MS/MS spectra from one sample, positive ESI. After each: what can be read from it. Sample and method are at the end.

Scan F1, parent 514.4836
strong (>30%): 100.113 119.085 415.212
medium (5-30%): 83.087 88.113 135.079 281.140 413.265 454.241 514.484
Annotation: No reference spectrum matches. No formula scored well. Low-mass fragments fit 119.085 C9H11+, 100.113 C6H14N+. It comes off at 862 s.

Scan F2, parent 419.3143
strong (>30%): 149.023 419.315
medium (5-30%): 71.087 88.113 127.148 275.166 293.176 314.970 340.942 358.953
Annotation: Tentatively Diisononyl phthalate, CC(C)CCCCCCOC(=O)c1ccccc1C(=O)OCCCCCCC(C)C or a related isomer (C26H42O4, [M+H]+). Class: Benzene and substituted derivatives. A better scan would help confirm this. It comes off at 878 s.
Candidates for C26H42O4 [M+H]+, with the chance of each: 68% Diisononyl phthalate, CC(C)CCCCCCOC(=O)c1ccccc1C(=O)OCCCCCCC(C)C; 6% Bis(3,5,5-trimethylhexyl) phthalate, CC(CCOC(=O)c1ccccc1C(=O)OCCC(C)CC(C)(C)C)CC(C)(C)C; 26% something else
Annotated peaks: m/z 419.315 precursor; m/z 293.176 C17H25O4+; m/z 275.166 C17H23O3+; m/z 149.023 C8H5O3+; m/z 127.148 C9H19+

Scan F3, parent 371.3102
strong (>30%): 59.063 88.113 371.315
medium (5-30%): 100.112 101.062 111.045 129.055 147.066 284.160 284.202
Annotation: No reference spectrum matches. No formula scored well. Low-mass fragments fit 111.045 C6H7O2+, 100.112 C6H14N+, 88.113 C5H14N+. It comes off at 886 s.

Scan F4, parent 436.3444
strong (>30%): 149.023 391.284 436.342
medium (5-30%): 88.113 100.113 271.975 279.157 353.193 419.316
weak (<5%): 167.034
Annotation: Ion C26H46NO4+, likely [M+NH4]+ of C26H42O4; structure open. Class: Benzene and substituted derivatives. It comes off at 986 s.
Annotated peaks: m/z 436.342 precursor; m/z 419.316 C26H43O4+ loss of NH3; m/z 391.284 C24H39O4+ loss of C2H7N; m/z 167.034 C8H7O4+; m/z 149.023 C8H5O3+

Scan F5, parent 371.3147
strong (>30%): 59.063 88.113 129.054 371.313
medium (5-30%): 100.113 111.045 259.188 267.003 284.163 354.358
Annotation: Ion formula C22H43O4+; adduct and structure open. A better scan would help confirm this. It comes off at 1004 s.

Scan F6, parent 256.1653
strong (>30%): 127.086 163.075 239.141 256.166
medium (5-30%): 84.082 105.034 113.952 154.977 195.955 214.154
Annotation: Best ion formula, uncertain: C12H22N3O3+. It comes off at 1007 s.
Annotated peaks: m/z 256.166 precursor; m/z 239.141 C12H19N2O3+ loss of NH3; m/z 214.154 C10H20N3O2+ loss of C2H2O; m/z 163.075 C10H11O2+ loss of C2H11N3O; m/z 127.086 C6H11N2O+; m/z 105.034 C7H5O+; m/z 84.082 C5H10N+

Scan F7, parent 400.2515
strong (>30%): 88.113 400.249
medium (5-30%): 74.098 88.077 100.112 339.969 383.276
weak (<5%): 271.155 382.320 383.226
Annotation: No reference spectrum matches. Ranked ion formulas (unconfirmed): C21H38NO4S+ (score 0.82, explains 64%). Under C21H38NO4S+: fragment formulas: 100.112 C6H14N+, 88.113 C5H14N+, 88.077 C4H10NO+. It comes off at 1042 s.

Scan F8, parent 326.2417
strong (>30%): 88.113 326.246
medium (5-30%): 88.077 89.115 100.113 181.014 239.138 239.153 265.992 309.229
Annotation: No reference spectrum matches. No formula scored well. Low-mass fragments fit 100.113 C6H14N+, 88.113 C5H14N+, 88.077 C4H10NO+. It comes off at 1059 s.

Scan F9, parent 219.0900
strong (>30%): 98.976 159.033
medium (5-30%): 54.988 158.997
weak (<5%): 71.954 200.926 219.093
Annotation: Reads as metal adduct ion. It comes off at 1066 s.

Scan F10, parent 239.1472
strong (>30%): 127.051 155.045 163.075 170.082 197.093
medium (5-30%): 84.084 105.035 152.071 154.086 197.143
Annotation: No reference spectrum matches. No formula scored well. It comes off at 1070 s.

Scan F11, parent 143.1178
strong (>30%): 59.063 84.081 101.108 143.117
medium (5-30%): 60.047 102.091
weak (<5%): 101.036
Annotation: Ion C7H15N2O+, likely [M+H]+ of C7H14N2O; structure open. It comes off at 1073 s.
Annotated peaks: m/z 143.117 precursor; m/z 102.091 C5H12NO+ loss of C2H3N; m/z 101.108 C5H13N2+ loss of C2H2O; m/z 84.081 C5H10N+ loss of C2H5NO

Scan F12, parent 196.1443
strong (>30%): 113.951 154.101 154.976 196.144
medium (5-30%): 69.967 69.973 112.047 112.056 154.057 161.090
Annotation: Best ion formula, uncertain: C10H18N3O+. Another ion of the same compound would help confirm this. Some main peaks are unassigned, so the spectrum may be mixed. It comes off at 1078 s.

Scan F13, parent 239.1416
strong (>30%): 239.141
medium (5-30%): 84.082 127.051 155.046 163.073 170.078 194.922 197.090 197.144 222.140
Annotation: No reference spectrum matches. No formula scored well. It comes off at 1079 s.

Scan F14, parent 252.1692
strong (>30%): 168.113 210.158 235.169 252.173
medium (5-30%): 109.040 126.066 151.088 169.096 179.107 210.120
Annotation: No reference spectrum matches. No formula scored well. Neutral losses: C2H2O to 210.158. Low-mass fragments fit 168.113 C8H14N3O+. It comes off at 1079 s.

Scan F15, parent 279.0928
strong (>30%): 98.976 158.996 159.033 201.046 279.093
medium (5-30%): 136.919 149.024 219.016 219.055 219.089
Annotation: Ion formula C18H16OP+; adduct and structure open. Some main peaks are unassigned, so the spectrum may be mixed. It comes off at 1080 s.

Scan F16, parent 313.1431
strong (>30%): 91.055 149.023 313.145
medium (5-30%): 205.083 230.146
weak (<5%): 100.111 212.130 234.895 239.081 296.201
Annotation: Likely Benzyl butyl phthalate, CCCCOC(=O)c1ccccc1C(=O)OCc1ccccc1 or a close isomer (C19H20O4, [M+H]+). Class: Benzene and substituted derivatives. A better scan would help confirm this. It comes off at 1080 s.
Candidates for C19H20O4 [M+H]+, with the chance of each: 77% Benzyl butyl phthalate, CCCCOC(=O)c1ccccc1C(=O)OCc1ccccc1; 23% something else
Annotated peaks: m/z 313.145 precursor; m/z 149.023 C8H5O3+; m/z 91.055 C7H7+

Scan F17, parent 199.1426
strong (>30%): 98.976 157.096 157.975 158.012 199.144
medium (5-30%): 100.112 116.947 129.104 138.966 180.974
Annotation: Best ion formula, uncertain: C10H19N2O2+. A better scan would help confirm this. Some main peaks are unassigned, so the spectrum may be mixed. It comes off at 1081 s.

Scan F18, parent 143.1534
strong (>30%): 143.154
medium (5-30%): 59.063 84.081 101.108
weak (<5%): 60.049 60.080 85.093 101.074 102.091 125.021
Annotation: Ion C8H19N2+, likely [M+H]+ of C8H18N2; structure open. It comes off at 1083 s.
Candidates for C8H18N2 [M+H]+, with the chance of each: 6% N,N'-di(propan-2-yl)ethene-1,2-diamine, CC(C)NC=CNC(C)C; 6% N,N'-di(propan-2-yl)ethanimidamide, CC(=NC(C)C)NC(C)C; 88% something else
Annotated peaks: m/z 143.154 precursor; m/z 101.108 C5H13N2+ loss of C3H6; m/z 84.081 C5H10N+ loss of C3H9N; m/z 60.080 C3H10N+ loss of C5H9N

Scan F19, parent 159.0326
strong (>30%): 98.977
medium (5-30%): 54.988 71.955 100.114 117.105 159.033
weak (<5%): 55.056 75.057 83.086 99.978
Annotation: Reads as inorganic or metal-containing ion. It comes off at 1083 s.

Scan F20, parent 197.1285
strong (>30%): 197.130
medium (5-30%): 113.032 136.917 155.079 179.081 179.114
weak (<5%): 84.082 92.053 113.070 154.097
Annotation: Best ion formula, uncertain: C10H17N2O2+. It comes off at 1084 s.

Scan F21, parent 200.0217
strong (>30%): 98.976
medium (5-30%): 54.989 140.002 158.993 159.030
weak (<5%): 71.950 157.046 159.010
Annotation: Reads as calcium adduct ion (CaC6H10NO4+). It comes off at 1084 s.

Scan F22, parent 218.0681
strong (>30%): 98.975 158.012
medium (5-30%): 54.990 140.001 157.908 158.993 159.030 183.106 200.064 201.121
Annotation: Reads as calcium adduct ion (CaC5H17NO4Na+). It comes off at 1084 s.

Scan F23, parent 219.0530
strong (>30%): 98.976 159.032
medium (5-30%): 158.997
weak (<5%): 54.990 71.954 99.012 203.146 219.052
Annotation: Reads as metal adduct ion. It comes off at 1085 s.

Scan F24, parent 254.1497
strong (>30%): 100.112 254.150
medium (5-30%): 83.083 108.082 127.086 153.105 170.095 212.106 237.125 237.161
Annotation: Best ion formula, uncertain: C12H20N3O3+. It comes off at 1085 s.
Annotated peaks: m/z 254.150 precursor; m/z 237.125 C12H17N2O3+ loss of NH3; m/z 127.086 C6H11N2O+; m/z 108.082 C7H10N+; m/z 100.112 C6H14N+

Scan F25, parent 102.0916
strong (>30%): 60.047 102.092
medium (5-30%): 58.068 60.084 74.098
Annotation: Best ion formula, uncertain: C5H12NO+. It comes off at 1086 s.

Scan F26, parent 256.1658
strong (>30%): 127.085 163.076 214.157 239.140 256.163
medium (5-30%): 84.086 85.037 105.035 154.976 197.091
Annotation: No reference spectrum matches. No formula scored well. Neutral losses: NH3 to 239.140, C2H2O to 214.157. It comes off at 1087 s.

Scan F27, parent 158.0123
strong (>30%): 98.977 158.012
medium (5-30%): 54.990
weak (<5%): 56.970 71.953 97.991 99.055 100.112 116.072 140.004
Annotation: Reads as inorganic or metal-containing ion. It comes off at 1089 s.

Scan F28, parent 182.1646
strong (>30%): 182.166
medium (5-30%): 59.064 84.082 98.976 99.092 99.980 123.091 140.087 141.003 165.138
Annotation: Best ion formula, uncertain: C10H20N3+. A better scan would help confirm this. It comes off at 1089 s.

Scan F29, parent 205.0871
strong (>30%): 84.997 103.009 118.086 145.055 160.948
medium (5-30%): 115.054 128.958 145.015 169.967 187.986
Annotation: Reads as calcium adduct ion (CaC6H17N2O3+). A better scan would help confirm this. It comes off at 1090 s.

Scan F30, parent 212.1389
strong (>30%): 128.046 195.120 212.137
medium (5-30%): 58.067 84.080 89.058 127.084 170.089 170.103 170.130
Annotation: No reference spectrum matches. No formula scored well. Low-mass fragments fit 170.103 C6H12N5O+, 84.080 C5H10N+. Possible markers: 84.080 (lysine or pipecolate immonium). It comes off at 1090 s.

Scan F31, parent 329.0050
strong (>30%): 98.985 174.993 252.996 329.004
medium (5-30%): 176.988 250.998
weak (<5%): 80.974 100.987 162.932 268.962
Annotation: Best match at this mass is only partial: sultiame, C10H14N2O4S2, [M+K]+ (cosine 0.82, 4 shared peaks). Ranked ion formulas (unconfirmed): C6H11N4O8P2+ (score 0.13, explains 88%). It comes off at 1094 s.

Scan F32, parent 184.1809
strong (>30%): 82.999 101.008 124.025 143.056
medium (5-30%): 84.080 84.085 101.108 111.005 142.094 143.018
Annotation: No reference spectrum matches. No formula scored well. Low-mass fragments fit 101.108 C5H13N2+, 84.080 C5H10N+. It comes off at 1094 s.

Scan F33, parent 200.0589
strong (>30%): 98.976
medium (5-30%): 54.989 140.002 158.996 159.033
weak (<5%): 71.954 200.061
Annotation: Reads as calcium adduct ion (CaC7H14NO3+). It comes off at 1095 s.

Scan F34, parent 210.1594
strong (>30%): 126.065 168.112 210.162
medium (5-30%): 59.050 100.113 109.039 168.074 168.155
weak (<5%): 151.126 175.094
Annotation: Best ion formula, uncertain: C11H20N3O+. A better scan would help confirm this. It comes off at 1095 s.
Annotated peaks: m/z 210.162 precursor; m/z 168.112 C8H14N3O+ loss of C3H6; m/z 126.065 C5H8N3O+ loss of C6H12; m/z 109.039 C5H5N2O+; m/z 100.113 C6H14N+

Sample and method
Source: Homo sapiens
Clinical group: healthy control
Material: plasma
Method: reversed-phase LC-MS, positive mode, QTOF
Treatment: peak exercise
Dataset: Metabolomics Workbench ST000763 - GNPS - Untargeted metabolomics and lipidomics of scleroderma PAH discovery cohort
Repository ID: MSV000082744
